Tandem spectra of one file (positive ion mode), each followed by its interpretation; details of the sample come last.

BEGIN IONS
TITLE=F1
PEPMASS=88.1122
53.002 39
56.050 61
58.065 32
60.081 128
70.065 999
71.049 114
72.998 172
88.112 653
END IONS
Tentative composition C5H14N+. The call may need more than this one scan. Retention 4.3 min.

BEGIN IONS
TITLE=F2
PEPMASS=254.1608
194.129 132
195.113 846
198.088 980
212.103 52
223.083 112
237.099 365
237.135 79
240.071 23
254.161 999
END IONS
Tentative composition C11H20N5O2+. The call may need more than this one scan. Retention 4.1 min.

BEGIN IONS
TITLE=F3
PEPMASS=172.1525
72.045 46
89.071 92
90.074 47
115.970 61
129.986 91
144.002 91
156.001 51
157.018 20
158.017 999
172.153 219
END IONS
Tentative composition C9H19N2O+. The selected precursor is its M+1 isotope peak. Retention 4.4 min.

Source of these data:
Acquired on: Q Exactive HF
Sample: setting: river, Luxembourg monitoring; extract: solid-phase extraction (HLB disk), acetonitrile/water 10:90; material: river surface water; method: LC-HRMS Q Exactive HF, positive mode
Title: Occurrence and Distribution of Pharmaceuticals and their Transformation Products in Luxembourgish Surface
